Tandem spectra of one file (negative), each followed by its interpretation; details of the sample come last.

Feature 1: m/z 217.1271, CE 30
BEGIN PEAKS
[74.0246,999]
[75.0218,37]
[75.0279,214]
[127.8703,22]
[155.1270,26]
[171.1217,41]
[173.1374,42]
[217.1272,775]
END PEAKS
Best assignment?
Likely formula C10H19NO4 ([M-H]-, ion C10H18NO4-). Likely class: Carboxylic acids and derivatives. What was isolated is the M+1 isotope of that ion. Retention 3.4 min.

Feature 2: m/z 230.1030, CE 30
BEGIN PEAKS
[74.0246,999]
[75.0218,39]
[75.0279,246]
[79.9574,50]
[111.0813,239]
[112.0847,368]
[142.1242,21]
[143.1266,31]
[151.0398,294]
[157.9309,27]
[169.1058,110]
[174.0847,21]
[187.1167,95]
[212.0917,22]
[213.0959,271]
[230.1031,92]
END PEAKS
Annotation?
Tentatively Suberyl glycine, O=C(O)CCCCCCC(=O)NCC(=O)O or a related isomer (C10H17NO5, [M-H]-). Likely class: Carboxylic acids and derivatives. Retention 3.4 min.
Structure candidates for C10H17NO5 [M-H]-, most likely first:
- Suberyl glycine, O=C(O)CCCCCCC(=O)NCC(=O)O (0.44)
- other (0.56)
Assigned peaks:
- 74.0246 = C2H4NO2-
- 111.0813 = C7H11O-
- 151.0398 = C8H7O3- (loss of C2H9NO2)
- 230.1031 = C10H16NO5- precursor

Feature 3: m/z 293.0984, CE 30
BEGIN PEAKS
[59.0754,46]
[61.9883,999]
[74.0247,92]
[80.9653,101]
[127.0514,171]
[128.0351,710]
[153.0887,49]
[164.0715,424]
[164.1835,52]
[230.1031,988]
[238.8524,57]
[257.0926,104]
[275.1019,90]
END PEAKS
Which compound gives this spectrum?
No formula scored well. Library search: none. Retention 3.4 min.

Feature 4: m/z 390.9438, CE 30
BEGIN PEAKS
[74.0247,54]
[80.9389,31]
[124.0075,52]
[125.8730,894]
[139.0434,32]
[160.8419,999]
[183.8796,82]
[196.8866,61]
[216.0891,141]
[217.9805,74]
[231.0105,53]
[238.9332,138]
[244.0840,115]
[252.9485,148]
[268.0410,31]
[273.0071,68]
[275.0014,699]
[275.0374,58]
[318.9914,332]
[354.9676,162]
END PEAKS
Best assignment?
Precursor loses HCl to 354.9676. No formula scored well. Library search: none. Retention 3.4 min.

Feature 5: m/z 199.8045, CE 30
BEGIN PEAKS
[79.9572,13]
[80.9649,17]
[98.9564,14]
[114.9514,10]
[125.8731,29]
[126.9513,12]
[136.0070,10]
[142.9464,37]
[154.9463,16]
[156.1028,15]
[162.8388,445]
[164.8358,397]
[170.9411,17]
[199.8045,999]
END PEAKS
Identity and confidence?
Reads as inorganic or metal-containing ion. Retention 3.4 min.

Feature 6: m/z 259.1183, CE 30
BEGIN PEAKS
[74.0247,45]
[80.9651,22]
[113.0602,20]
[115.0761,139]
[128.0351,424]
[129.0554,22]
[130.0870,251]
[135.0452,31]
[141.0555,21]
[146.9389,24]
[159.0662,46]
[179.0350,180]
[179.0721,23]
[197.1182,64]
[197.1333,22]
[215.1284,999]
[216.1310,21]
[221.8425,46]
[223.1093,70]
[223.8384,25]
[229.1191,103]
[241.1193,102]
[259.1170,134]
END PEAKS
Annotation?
Best ion formula, uncertain: C12H19O6-. Retention 3.4 min.
Assigned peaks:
- 115.0761 = C6H11O2-
- 159.0662 = C7H11O4-
- 179.0350 = C9H7O4- (loss of C3H12O2)
- 197.1182 = C11H17O3- (loss of CH2O3)
- 215.1284 = C11H19O4- (loss of CO2)
- 259.1170 = C12H19O6- precursor

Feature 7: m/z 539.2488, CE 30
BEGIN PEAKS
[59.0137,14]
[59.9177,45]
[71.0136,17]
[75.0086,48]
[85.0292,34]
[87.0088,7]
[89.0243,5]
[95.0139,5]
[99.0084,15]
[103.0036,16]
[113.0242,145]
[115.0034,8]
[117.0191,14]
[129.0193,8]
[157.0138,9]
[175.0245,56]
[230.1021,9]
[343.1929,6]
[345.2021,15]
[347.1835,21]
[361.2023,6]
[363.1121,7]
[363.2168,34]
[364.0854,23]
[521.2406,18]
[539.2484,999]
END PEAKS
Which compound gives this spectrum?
Best ion formula, uncertain: C27H39O11-. Retention 3.4 min.
Assigned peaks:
- 59.0137 = C2H3O2-
- 71.0136 = C3H3O2-
- 75.0086 = C2H3O3-
- 85.0292 = C4H5O2-
- 87.0088 = C3H3O3-
- 99.0084 = C4H3O3-
- 103.0036 = C3H3O4-
- 113.0242 = C5H5O3-
- 115.0034 = C4H3O4-
- 117.0191 = C4H5O4-
- 129.0193 = C5H5O4-
- 157.0138 = C6H5O5-
- 175.0245 = C6H7O6-
- 363.2168 = C21H31O5-
- 539.2484 = C27H39O11- precursor

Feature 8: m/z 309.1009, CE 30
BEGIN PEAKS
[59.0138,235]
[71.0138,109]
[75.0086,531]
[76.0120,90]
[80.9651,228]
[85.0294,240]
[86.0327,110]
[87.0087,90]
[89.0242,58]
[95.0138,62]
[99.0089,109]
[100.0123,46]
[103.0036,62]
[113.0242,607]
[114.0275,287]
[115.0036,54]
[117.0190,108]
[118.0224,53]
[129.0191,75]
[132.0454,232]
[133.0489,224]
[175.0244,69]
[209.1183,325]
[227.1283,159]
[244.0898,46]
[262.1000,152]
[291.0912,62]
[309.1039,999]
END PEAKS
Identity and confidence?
Ranked ion formulas (unconfirmed): C12H21O7S-, score 0.15. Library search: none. The spectrum may be mixed. Retention 3.4 min.

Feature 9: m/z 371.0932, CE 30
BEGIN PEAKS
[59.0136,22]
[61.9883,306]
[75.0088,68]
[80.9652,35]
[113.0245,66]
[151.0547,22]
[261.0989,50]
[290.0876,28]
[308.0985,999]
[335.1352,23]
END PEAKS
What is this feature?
No formula scored well. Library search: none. Retention 3.4 min.

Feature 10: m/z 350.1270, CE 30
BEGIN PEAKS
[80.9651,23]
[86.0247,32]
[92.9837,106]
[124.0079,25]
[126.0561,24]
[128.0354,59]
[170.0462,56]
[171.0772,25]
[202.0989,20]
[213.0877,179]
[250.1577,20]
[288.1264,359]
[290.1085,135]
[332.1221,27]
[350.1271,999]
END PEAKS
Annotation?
No formula scored well. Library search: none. Retention 3.4 min.

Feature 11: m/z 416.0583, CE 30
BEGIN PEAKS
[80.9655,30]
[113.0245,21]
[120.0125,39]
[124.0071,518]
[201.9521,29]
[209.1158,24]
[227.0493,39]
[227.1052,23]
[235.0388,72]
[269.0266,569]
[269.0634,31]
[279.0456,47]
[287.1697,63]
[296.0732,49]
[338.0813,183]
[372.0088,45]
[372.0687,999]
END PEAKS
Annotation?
Precursor loses CO2 to 372.0687. No formula scored well. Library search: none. Retention 3.5 min.

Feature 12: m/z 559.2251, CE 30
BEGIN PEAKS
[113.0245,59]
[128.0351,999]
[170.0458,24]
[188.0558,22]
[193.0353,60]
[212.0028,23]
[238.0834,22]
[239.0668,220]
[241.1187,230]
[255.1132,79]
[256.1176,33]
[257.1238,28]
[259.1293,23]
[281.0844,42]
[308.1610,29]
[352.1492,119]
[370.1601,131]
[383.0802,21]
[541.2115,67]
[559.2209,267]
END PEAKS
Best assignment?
Ranked ion formulas (unconfirmed): C30H34F3N2O3S-, score 0.38. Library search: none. Retention 3.5 min.

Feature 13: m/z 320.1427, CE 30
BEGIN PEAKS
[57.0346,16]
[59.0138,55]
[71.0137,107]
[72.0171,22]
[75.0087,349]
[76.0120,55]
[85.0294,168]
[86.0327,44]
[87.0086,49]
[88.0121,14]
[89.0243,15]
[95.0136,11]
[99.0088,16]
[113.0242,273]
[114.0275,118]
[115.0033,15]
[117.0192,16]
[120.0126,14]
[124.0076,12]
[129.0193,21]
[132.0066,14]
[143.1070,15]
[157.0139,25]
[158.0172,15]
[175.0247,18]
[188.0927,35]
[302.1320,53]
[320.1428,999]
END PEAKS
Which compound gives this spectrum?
Likely formula C14H24O8 ([M-H]-, ion C14H23O8-). What was isolated is the M+1 isotope of that ion. Retention 3.5 min.

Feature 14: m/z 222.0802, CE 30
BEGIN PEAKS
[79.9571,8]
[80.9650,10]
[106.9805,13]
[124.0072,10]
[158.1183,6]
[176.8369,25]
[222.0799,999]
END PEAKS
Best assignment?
Likely formula C8H17NO4S ([M-H]-, ion C8H16NO4S-). Likely class: Fatty Acyls. This scan alone may not settle the call. Retention 3.5 min.
Structure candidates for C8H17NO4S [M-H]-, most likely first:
- hexanoyltaurine, CCCCCC(=O)NCCS(=O)(=O)O (0.12)
- other (0.88)
Assigned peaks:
- 80.9650 = HO3S-
- 106.9805 = C2H3O3S-
- 124.0072 = C2H6NO3S- (loss of C6H10O)
- 158.1183 = C8H16NO2- (loss of O2S)
- 222.0799 = C8H16NO4S- precursor

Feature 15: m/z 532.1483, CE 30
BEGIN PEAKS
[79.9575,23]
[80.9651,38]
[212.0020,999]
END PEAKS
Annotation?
Ranked ion formulas (unconfirmed): C22H30NO12S-, score 0.58. If right, neutral C22H31NO12S, [M-H]-. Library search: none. Retention 3.5 min.

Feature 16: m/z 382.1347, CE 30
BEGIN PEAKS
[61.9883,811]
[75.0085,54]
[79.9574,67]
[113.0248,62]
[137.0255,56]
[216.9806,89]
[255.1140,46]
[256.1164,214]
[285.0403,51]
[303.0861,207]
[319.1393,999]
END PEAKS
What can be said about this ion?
Best ion formula, uncertain: C14H24NO11-. Retention 3.5 min.

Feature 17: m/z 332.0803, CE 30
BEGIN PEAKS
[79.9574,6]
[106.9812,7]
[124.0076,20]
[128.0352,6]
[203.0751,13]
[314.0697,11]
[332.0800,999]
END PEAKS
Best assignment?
Likely formula C13H19NO7S ([M-H]-, ion C13H18NO7S-). Retention 3.5 min.
Assigned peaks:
- 106.9812 = C2H3O3S-
- 124.0076 = C2H6NO3S-
- 128.0352 = C5H6NO3-
- 203.0751 = C9H15O3S-
- 314.0697 = C13H16NO6S- (loss of H2O)
- 332.0800 = C13H18NO7S- precursor

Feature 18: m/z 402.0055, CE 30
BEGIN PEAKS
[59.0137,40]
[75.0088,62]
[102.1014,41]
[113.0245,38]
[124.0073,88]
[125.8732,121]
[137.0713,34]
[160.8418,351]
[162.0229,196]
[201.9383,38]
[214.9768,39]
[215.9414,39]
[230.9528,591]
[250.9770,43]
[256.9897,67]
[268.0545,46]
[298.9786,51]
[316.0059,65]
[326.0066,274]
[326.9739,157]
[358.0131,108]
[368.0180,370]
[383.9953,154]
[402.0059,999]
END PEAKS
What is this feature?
Precursor loses H2O to 383.9953, H2S to 368.0180, C2H5NO2 to 326.9739, C3H2O3 to 316.0059. No formula scored well. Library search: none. Retention 3.5 min.

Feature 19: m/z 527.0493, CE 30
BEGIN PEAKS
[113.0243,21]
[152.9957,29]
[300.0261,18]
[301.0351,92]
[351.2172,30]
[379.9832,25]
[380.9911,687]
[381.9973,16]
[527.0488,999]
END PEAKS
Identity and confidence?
Best ion formula, uncertain: C21H19O14S-. Retention 3.5 min.
Structure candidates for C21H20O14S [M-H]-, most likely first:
- CC1OC(Oc2c(-c3ccc(O)c(OS(=O)(=O)O)c3)oc3cc(O)cc(O)c3c2=O)C(O)C(O)C1O (0.13)
- other (0.87)
Assigned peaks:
- 301.0351 = C15H9O7-
- 380.9911 = C15H9O10S-
- 527.0488 = C21H19O14S- precursor

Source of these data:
Species: Mus musculus
Acquired on: Thermo Orbitrap Exploris 120
Dose: 0 mg/kg
Material: ileal contents
Extract: 80% methanol-water
Treatment: saline control (gavage)
Strain: C57BL/6J
Time: 8 weeks
Title: High fluoride exposure disrupts the intestinal microbiota and induces intestinal barrier damage
Accession: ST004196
